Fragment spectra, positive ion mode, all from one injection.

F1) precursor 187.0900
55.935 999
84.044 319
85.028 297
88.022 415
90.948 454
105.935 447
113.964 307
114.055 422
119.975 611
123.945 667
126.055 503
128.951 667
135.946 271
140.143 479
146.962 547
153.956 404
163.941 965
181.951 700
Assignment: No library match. No confident formula. Small ions: 84.044 C4H6NO+. Elutes at 28 s.

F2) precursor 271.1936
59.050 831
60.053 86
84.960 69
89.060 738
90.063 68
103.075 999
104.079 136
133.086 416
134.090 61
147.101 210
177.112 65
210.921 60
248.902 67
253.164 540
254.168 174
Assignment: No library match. No confident formula. Small ions: 59.050 C3H7O+. Elutes at 96 s.

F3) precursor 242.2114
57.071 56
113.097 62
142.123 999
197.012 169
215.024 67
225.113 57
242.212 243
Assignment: Ion C14H28NO2+, likely [M+H]+ of C14H27NO2; structure open. Elutes at 143 s.

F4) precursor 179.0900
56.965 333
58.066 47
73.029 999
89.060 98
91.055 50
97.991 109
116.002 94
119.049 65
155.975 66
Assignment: Tentative composition C7H15O5+. Elutes at 159 s.
Possible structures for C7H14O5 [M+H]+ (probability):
  0.40 2-[2-(2-hydroxyethoxy)ethoxy]ethyl formate, O=COCCOCCOCCO
  0.60 not listed

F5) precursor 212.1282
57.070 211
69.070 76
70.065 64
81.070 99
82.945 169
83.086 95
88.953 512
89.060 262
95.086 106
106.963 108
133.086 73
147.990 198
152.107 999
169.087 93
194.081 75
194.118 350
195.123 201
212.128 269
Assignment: Ion C11H18NO3+, likely [M+H]+ of C11H17NO3; structure open. Elutes at 195 s.

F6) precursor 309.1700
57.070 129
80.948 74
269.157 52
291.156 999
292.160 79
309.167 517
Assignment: Tentative composition C17H25O5+. A better scan would help confirm this. Elutes at 217 s.

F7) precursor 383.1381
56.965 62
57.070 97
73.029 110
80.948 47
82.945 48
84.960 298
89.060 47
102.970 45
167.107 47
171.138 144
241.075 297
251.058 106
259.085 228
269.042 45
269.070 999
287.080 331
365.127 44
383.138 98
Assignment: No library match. No confident formula. Small ions: 73.029 C3H5O2+, 57.070 C4H9+. Elutes at 217 s.

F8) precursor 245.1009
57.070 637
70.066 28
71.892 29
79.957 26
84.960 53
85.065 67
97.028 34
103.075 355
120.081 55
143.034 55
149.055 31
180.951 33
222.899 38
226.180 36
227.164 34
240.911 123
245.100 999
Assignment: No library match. Candidate ion formulas, none certain: C11H17O6+ (score 0.39, explains 48%). Small ions: 120.081 C8H10N+, 57.070 C4H9+. Elutes at 224 s.

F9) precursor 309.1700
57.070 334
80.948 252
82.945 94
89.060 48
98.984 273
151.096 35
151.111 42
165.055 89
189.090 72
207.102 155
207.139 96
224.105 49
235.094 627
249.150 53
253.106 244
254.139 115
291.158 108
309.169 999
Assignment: Tentative composition C17H25O5+. This spectrum alone may not be enough to confirm it. Elutes at 258 s.

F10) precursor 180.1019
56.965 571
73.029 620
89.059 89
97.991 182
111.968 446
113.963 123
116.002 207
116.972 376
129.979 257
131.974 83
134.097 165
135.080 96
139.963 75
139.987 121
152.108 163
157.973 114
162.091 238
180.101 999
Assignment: Tentative composition C10H14NO2+. Much of the strong signal is not assigned to this ion. Elutes at 262 s.

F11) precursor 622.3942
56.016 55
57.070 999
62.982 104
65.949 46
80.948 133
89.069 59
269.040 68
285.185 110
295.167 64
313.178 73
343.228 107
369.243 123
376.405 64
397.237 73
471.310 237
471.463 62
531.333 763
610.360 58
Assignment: Ion C34H56NO9+, likely [M+NH4]+ of C34H52O9; structure open. A better scan would help confirm this. Elutes at 305 s.

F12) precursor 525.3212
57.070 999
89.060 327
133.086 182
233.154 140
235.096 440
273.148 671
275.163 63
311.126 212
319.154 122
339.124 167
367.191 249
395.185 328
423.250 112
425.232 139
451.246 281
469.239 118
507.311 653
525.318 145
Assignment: Ion C32H45O6+, likely [M+H]+ of C32H44O6; structure open. Elutes at 310 s.

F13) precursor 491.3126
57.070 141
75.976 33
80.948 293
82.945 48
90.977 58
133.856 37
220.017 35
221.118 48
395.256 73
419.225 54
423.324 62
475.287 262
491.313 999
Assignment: Tentative composition C30H44NaO4+. This ion alone may not settle the call. Elutes at 314 s.

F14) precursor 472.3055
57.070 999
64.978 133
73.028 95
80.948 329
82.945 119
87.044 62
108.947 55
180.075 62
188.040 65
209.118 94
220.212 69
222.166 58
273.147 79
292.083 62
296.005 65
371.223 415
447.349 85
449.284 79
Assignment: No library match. No confident formula. Small ions: 87.044 C4H7O2+, 73.028 C3H5O2+, 57.070 C4H9+. Elutes at 329 s.

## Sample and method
Source given for the study: environmental samples
Acquired on: Q Exactive
Preparation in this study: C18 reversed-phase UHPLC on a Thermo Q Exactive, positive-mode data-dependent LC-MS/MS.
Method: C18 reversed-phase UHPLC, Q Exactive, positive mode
Project: EMP 500 Metabolomics
Keywords: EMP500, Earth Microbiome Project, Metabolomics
